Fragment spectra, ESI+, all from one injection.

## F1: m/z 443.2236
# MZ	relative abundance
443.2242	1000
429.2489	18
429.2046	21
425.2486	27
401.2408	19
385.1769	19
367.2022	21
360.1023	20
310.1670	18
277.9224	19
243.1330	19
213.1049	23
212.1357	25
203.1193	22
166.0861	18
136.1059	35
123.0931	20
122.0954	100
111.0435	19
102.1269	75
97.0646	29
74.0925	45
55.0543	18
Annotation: Fragments with one fitting formula: 102.1269 C6H16N+, 55.0543 C4H7+. Observed at 11.9 min.

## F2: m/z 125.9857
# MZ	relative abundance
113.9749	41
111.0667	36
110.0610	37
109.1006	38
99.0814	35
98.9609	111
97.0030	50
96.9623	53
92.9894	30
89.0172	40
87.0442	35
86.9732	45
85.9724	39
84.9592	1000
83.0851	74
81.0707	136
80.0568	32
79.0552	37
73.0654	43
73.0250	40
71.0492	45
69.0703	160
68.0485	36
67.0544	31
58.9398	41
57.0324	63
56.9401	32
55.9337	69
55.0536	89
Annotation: Unknown. Observed at 12.1 min.

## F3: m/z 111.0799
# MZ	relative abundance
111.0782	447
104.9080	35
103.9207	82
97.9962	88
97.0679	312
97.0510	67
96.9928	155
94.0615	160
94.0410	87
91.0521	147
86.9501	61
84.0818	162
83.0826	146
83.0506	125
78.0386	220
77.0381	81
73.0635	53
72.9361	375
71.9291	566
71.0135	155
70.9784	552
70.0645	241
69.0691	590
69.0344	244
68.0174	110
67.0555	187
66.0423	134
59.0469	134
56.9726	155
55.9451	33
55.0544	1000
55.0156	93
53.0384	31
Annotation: Losses from the precursor: C2H2O to 69.0691. Fragments with one fitting formula: 70.0645 C4H8N+, 69.0691 C5H9+, 69.0344 C4H5O+, 55.0544 C4H7+. Possible markers: 70.0645 (proline immonium). Observed at 12.7 min.

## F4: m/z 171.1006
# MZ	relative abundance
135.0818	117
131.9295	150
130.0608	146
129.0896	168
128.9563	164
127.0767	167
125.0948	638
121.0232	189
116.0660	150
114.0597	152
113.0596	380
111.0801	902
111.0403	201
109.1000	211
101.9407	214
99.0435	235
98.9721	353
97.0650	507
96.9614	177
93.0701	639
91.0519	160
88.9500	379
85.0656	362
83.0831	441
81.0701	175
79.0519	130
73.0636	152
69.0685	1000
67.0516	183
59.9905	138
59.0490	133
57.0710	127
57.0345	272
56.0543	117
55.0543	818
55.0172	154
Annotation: Ion formula C9H15O3+; adduct and structure open. Observed at 12.7 min.
Annotated peaks: 125.0948 = C8H13O+ (CH2O2 lost) | 113.0596 = C6H9O2+ (C3H6O lost) | 111.0801 = C7H11O+ (C2H4O2 lost) | 109.1000 = C8H13+ (CH2O3 lost) | 99.0435 = C5H7O2+ (C4H8O lost) | 97.0650 = C6H9O+ (C3H6O2 lost) | 93.0701 = C7H9+ (C2H6O3 lost) | 85.0656 = C5H9O+ (C4H6O2 lost) | 81.0701 = C6H9+ (C3H6O3 lost) | 73.0636 = C4H9O+ (C5H6O2 lost) | 59.0490 = C3H7O+ | 57.0710 = C4H9+ | 57.0345 = C3H5O+ | 55.0543 = C4H7+ | 55.0172 = C3H3O+

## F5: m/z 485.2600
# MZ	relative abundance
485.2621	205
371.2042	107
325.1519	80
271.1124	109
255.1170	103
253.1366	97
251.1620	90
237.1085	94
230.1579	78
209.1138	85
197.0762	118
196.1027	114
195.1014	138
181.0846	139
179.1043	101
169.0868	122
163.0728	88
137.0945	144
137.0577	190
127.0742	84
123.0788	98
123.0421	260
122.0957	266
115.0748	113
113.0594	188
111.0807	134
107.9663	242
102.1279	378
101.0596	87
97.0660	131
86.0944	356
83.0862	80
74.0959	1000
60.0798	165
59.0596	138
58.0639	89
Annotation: Fragments with one fitting formula: 102.1279 C6H16N+, 97.0660 C6H9O+, 83.0862 C6H11+, 74.0959 C4H12N+, 60.0798 C3H10N+, 59.0596 C2H7N2+, 58.0639 C3H8N+. Observed at 12.7 min.

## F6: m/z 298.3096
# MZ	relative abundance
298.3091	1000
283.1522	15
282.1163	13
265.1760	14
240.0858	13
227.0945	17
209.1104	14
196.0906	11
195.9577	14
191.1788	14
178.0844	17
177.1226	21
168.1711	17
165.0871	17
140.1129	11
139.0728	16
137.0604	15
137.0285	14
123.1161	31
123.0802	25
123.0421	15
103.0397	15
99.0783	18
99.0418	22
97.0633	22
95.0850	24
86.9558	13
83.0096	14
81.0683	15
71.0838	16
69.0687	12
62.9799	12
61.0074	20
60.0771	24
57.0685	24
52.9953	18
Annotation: Tentative composition C19H40NO+. Observed at 12.8 min.

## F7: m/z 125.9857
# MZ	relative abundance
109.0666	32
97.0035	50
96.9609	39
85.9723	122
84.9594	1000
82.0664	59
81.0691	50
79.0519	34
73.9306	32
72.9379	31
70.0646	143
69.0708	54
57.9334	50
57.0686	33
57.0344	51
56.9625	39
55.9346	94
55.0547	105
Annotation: Unknown. Observed at 12.8 min.

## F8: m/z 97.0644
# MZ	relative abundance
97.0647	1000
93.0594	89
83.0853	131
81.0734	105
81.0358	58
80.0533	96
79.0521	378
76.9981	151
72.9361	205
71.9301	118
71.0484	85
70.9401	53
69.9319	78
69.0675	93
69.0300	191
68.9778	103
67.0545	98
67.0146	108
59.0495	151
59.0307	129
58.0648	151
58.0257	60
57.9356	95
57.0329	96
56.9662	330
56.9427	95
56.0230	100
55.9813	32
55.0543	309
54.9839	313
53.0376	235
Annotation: Tentative composition C6H9O+. Some main peaks are unassigned, so the spectrum may be mixed. Observed at 12.9 min.

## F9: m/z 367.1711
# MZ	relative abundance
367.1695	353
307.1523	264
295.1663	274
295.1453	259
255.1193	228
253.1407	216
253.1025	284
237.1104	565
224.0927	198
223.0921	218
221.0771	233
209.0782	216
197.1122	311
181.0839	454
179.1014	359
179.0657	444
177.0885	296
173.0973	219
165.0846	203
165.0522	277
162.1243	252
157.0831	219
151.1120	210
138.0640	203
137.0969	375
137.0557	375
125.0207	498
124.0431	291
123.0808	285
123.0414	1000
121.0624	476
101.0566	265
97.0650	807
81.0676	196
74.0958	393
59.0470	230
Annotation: Tentative composition C17H28NaO7+. The call may need more than this one scan. Observed at 13.0 min.
Annotated peaks: 367.1695 = C17H28NaO7+ precursor | 307.1523 = C15H24NaO5+ (C2H4O2 lost) | 255.1193 = C11H20NaO5+ | 253.1407 = C12H22NaO4+ | 253.1025 = C11H18NaO5+ | 221.0771 = C10H14NaO4+ | 209.0782 = C9H14NaO4+ | 181.0839 = C8H14NaO3+ | 177.0885 = C9H14NaO2+ | 165.0522 = C7H10NaO3+ | 157.0831 = C6H14NaO3+ | 151.1120 = C10H15O+ | 137.0969 = C9H13O+ | 125.0207 = C4H6NaO3+ | 123.0808 = C8H11O+ | 123.0414 = C5H8NaO2+ | 121.0624 = C6H10NaO+ | 97.0650 = C6H9O+

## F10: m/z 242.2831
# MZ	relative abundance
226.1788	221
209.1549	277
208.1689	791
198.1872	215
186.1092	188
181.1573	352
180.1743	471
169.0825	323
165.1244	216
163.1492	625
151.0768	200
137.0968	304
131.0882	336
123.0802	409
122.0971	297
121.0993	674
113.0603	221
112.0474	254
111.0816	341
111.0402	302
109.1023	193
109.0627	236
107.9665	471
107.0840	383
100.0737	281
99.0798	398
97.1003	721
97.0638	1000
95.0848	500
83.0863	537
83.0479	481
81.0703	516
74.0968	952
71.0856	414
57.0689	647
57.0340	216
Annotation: Tentative composition C16H36N+. Some main peaks are unassigned, so the spectrum may be mixed. Observed at 13.2 min.

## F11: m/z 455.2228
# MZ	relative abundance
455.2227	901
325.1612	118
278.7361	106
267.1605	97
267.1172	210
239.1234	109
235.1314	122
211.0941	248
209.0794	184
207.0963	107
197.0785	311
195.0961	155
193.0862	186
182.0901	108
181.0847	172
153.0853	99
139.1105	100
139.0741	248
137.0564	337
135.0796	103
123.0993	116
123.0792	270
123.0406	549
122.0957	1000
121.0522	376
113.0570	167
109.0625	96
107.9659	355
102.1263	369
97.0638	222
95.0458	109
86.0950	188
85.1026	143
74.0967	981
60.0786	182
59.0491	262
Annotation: Fragments with one fitting formula: 74.0967 C4H12N+, 59.0491 C3H7O+. Observed at 13.4 min.

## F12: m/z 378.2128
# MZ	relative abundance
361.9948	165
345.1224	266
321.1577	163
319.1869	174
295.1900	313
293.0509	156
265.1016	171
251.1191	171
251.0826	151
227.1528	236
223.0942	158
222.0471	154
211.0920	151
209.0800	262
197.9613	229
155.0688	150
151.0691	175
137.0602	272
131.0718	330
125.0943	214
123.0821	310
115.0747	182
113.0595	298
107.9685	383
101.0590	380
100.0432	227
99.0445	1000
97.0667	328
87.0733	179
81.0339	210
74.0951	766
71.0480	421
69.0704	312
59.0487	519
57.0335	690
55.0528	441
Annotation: Tentative composition C17H32NO8+. A better scan would help confirm this. Observed at 13.5 min.
Annotated peaks: 137.0602 = C8H9O2+ | 115.0747 = C6H11O2+ | 113.0595 = C6H9O2+ | 101.0590 = C5H9O2+ | 99.0445 = C5H7O2+ | 81.0339 = C5H5O+ | 71.0480 = C4H7O+ | 69.0704 = C5H9+ | 59.0487 = C3H7O+ | 57.0335 = C3H5O+

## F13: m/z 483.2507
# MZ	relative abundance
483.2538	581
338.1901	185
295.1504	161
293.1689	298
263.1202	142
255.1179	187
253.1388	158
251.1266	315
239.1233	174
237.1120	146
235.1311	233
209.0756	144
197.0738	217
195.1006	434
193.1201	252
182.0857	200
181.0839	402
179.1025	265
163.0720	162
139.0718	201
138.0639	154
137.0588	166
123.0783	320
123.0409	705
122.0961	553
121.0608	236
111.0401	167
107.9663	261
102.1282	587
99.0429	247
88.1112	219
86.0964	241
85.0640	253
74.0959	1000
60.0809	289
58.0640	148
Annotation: Fragments with one fitting formula: 122.0961 C8H12N+, 102.1282 C6H16N+, 88.1112 C5H14N+, 86.0964 C5H12N+, 74.0959 C4H12N+, 60.0809 C3H10N+, 58.0640 C3H8N+. Possible markers: 86.0964 (leucine or isoleucine immonium). Observed at 13.8 min.

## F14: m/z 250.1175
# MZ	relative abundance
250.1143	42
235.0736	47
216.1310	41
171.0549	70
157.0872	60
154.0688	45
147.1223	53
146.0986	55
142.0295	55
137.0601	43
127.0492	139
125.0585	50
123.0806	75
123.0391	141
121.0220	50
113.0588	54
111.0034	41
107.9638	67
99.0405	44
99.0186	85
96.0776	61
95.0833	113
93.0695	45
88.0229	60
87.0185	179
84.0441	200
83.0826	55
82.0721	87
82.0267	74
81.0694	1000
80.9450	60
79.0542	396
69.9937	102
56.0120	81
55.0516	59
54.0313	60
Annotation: Tentative composition C12H16N3O3+. Observed at 13.9 min.
Annotated peaks: 171.0549 = C10H7N2O+ (C2H9NO2 lost) | 137.0601 = C8H9O2+ | 127.0492 = C5H7N2O2+ | 123.0806 = C8H11O+ | 113.0588 = C6H9O2+ | 99.0186 = C3H3N2O2+ | 93.0695 = C7H9+ | 87.0185 = C2H3N2O2+ | 84.0441 = C4H6NO+ | 81.0694 = C6H9+ | 79.0542 = C6H7+ | 56.0120 = C2H2NO+

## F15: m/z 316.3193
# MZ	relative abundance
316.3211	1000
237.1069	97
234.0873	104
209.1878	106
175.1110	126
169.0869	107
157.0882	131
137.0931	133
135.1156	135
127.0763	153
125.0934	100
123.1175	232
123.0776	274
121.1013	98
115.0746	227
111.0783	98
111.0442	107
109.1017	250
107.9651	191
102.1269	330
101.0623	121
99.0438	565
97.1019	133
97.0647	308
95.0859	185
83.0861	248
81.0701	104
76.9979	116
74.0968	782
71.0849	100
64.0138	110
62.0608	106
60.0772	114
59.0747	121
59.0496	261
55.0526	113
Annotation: Candidate ion formulas, none certain: C19H42NO2+, score 0.56. Under C19H42NO2+: main product ions: 135.1156 C10H15+, 123.1175 C9H15+, 121.1013 C9H13+, 115.0746 C6H11O2+, 109.1017 C8H13+, 102.1269 C6H16N+, 97.1019 C7H13+, 97.0647 C6H9O+, 95.0859 C7H11+, 83.0861 C6H11+, 81.0701 C6H9+, 74.0968 C4H12N+, 71.0849 C5H11+, 62.0608 C2H8NO+, 59.0496 C3H7O+. Observed at 14.0 min.

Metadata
Source given for the study: Homo sapiens
MS platform: 6545 Q-TOF LC/MS
Data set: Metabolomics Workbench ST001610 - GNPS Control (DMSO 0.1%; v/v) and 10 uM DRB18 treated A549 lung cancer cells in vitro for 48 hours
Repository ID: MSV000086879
